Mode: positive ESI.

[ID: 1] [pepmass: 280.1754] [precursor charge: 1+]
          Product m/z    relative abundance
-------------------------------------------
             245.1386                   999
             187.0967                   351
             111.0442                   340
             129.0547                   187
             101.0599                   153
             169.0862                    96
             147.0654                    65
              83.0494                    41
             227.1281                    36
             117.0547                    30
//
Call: Tentatively bis(2-hydroxypropyl) hexanedioate, CC(O)COC(=O)CCCCC(=O)OCC(C)O or a related isomer (C12H22O6, [M+NH4]+). Estimated probability 0.51. Elutes at 286 s.
Structure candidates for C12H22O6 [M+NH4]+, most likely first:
bis(2-hydroxypropyl) hexanedioate, CC(O)COC(=O)CCCCC(=O)OCC(C)O 39%
bis(1-hydroxypropan-2-yl) hexanedioate, CC(CO)OC(=O)CCCCC(=O)OC(C)CO 7%
bis(3-hydroxypropyl) hexanedioate, O=C(CCCCC(=O)OCCCO)OCCCO 4%
not listed 50%
Assigned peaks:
245.1386 C12H21O5+ (H2O + NH3 lost)
187.0967 C9H15O4+ (C3H11NO2 lost)
169.0862 C9H13O3+ (C3H13NO3 lost)
147.0654 C6H11O4+ (C6H15NO2 lost)
129.0547 C6H9O3+ (C6H17NO3 lost)
111.0442 C6H7O2+ (C6H19NO4 lost)
101.0599 C5H9O2+ (C7H17NO4 lost)
83.0494 C5H7O+ (C7H19NO5 lost)

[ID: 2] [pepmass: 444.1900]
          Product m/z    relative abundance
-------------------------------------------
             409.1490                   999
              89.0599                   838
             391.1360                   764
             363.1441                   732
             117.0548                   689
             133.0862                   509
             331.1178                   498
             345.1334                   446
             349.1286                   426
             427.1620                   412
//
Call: Small ions: 133.0862 C6H13O3+, 117.0548 C5H9O3+, 89.0599 C4H9O2+. Often a marker: 133.0862 (polyethylene glycol unit), 89.0599 (polyethylene glycol unit); isomers are possible. Elutes at 295 s.

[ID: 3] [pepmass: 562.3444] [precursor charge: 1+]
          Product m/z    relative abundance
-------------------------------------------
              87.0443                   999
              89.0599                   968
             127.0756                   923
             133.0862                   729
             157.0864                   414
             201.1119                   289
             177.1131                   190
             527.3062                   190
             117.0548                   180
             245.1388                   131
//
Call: Likely formula C24H48O13 ([M+NH4]+, ion C24H52NO13+). Estimated probability 0.89. Elutes at 308 s.
Assigned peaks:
527.3062 C24H47O12+ (H2O + NH3 lost)
245.1388 C12H21O5+
201.1119 C10H17O4+
177.1131 C8H17O4+
157.0864 C8H13O3+
133.0862 C6H13O3+
127.0756 C7H11O2+
117.0548 C5H9O3+
89.0599 C4H9O2+
87.0443 C4H7O2+

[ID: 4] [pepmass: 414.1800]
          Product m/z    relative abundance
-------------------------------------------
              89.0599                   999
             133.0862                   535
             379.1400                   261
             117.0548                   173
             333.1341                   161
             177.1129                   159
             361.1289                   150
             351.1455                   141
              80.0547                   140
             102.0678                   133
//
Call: Reads as metal adduct ion. A better scan would help confirm this. Estimated probability 0.73. Elutes at 311 s.

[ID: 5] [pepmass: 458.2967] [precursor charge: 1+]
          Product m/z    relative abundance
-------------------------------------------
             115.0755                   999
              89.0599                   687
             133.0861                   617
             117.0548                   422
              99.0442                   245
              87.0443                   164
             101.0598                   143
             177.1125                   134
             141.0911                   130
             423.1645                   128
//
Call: Likely formula C20H40O10 ([M+NH4]+, ion C20H44NO10+). Estimated probability 0.88. Elutes at 339 s.
Assigned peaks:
177.1125 C8H17O4+
141.0911 C8H13O2+
133.0861 C6H13O3+
117.0548 C5H9O3+
115.0755 C6H11O2+
101.0598 C5H9O2+
99.0442 C5H7O2+
89.0599 C4H9O2+
87.0443 C4H7O2+

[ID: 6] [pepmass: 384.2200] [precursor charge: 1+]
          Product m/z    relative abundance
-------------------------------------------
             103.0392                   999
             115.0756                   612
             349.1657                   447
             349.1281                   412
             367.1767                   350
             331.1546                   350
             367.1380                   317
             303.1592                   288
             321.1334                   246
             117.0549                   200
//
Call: Small ions: 117.0549 C5H9O3+, 115.0756 C6H11O2+, 103.0392 C4H7O3+. Elutes at 341 s.

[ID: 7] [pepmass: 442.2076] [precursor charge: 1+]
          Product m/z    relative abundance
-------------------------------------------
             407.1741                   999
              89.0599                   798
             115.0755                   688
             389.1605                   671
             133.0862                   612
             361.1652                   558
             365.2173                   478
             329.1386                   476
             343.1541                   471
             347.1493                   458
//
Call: Likely formula C21H28O9 ([M+NH4]+, ion C21H32NO9+). Estimated probability 0.95. Elutes at 342 s.
Assigned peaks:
389.1605 C21H25O7+ (2 H2O + NH3 lost)
361.1652 C20H25O6+ (CH7NO3 lost)
347.1493 C19H23O6+ (C2H9NO3 lost)
343.1541 C20H23O5+ (CH9NO4 lost)
329.1386 C19H21O5+ (C2H11NO4 lost)
133.0862 C6H13O3+
115.0755 C6H11O2+
89.0599 C4H9O2+

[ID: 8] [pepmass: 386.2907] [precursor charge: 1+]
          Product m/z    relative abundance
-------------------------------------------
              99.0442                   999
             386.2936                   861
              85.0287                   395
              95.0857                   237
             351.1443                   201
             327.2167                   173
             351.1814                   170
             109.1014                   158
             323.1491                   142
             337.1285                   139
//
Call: Precursor loses C3H9N to 327.2167. Small ions: 109.1014 C8H13+, 99.0442 C5H7O2+, 95.0857 C7H11+, 85.0287 C4H5O2+. Ranked ion formulas (unconfirmed): C21H40NO5+ (score 0.22, explains 47%). Elutes at 411 s.

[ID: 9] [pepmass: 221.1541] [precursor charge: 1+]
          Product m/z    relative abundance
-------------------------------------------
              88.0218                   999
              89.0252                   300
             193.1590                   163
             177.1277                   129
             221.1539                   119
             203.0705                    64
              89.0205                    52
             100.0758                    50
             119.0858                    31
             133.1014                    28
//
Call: Composition C14H21O2+; not identified further. Much of the strong signal is not assigned to this ion. Elutes at 418 s.

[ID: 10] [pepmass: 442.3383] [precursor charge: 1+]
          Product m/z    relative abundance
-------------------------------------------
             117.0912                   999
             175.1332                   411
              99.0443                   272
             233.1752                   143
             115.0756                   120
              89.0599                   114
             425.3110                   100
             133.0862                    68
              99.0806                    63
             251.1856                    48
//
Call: Tentatively PPG (7), CC(O)COC(C)COC(C)COC(C)COC(C)COC(C)COC(C)CO or a related isomer (C21H44O8, [M+NH4]+). Estimated probability 0.56. Elutes at 425 s.
Structure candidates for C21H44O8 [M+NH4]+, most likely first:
PPG (7), CC(O)COC(C)COC(C)COC(C)COC(C)COC(C)COC(C)CO 8%
OCCCOCCCOCCCOCCCOCCCOCCCOCCCO 3%
not listed 89%
Assigned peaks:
425.3110 C21H45O8+ (NH3 lost)
251.1856 C12H27O5+ (C9H21NO3 lost)
233.1752 C12H25O4+
175.1332 C9H19O3+
133.0862 C6H13O3+
117.0912 C6H13O2+
115.0756 C6H11O2+
99.0806 C6H11O+
99.0443 C5H7O2+
89.0599 C4H9O2+

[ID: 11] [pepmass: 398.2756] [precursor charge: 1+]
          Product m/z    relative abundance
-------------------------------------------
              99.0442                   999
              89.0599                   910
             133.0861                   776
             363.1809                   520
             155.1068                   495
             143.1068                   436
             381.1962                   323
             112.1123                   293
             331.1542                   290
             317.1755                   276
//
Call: Composition C18H40NO8+; not identified further. A better scan would help confirm this. Estimated probability 0.97. Elutes at 432 s.
Assigned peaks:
155.1068 C9H15O2+
143.1068 C8H15O2+
133.0861 C6H13O3+
99.0442 C5H7O2+
89.0599 C4H9O2+

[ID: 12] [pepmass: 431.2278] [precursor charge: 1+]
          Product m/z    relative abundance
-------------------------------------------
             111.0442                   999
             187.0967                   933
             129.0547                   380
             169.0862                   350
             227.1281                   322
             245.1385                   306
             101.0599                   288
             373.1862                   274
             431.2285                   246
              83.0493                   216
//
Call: Likely formula C21H34O9 ([M+H]+, ion C21H35O9+). Estimated probability 0.84. Elutes at 440 s.
Assigned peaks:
431.2285 C21H35O9+ (precursor)
373.1862 C18H29O8+ (C3H6O lost)
245.1385 C12H21O5+ (C9H14O4 lost)
227.1281 C12H19O4+
187.0967 C9H15O4+
169.0862 C9H13O3+
129.0547 C6H9O3+
111.0442 C6H7O2+
101.0599 C5H9O2+
83.0493 C5H7O+

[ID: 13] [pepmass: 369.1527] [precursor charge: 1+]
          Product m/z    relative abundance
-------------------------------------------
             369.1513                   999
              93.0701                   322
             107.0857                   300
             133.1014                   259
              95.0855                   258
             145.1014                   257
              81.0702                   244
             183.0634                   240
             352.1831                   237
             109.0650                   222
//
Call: Likely formula C16H26O8 ([M+Na]+, ion C16H26NaO8+). A better scan would help confirm this. Estimated probability 0.90. Elutes at 455 s.
Assigned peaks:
369.1513 C16H26NaO8+ (precursor)
183.0634 C7H12NaO4+ (C9H14O4 lost)
145.1014 C11H13+
133.1014 C10H13+
109.0650 C7H9O+
107.0857 C8H11+
95.0855 C7H11+
93.0701 C7H9+
81.0702 C6H9+

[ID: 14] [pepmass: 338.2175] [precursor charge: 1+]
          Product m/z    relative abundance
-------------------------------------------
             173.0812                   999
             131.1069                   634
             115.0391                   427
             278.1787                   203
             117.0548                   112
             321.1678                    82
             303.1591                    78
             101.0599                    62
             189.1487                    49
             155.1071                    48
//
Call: Likely formula C15H28O7 ([M+NH4]+, ion C15H32NO7+). Estimated probability 0.88. Elutes at 465 s.
Assigned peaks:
189.1487 C10H21O3+ (C5H11NO4 lost)
173.0812 C8H13O4+ (C7H19NO3 lost)
155.1071 C9H15O2+ (C6H17NO5 lost)
131.1069 C7H15O2+
117.0548 C5H9O3+
115.0391 C5H7O3+
101.0599 C5H9O2+

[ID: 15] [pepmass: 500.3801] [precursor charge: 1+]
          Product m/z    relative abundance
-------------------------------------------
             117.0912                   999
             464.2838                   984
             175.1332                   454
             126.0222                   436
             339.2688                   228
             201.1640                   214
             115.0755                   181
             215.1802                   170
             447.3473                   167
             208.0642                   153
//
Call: Likely PPG (8), CC(O)COC(C)COC(C)COC(C)COC(C)COC(C)COC(C)COC(C)CO or a close isomer (C24H50O9, [M+NH4]+). Estimated probability 0.79. Elutes at 472 s.
Structure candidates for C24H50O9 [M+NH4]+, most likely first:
PPG (8), CC(O)COC(C)COC(C)COC(C)COC(C)COC(C)COC(C)COC(C)CO 20%
not listed 80%
Assigned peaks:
215.1802 C16H23+
201.1640 C15H21+
175.1332 C9H19O3+
117.0912 C6H13O2+
115.0755 C6H11O2+

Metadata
Source given for the study: environmental samples
MS platform: Q Exactive
Material: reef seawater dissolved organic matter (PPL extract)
Extract: solid-phase extraction (PPL)
Setting: coral reef, Moorea
Title: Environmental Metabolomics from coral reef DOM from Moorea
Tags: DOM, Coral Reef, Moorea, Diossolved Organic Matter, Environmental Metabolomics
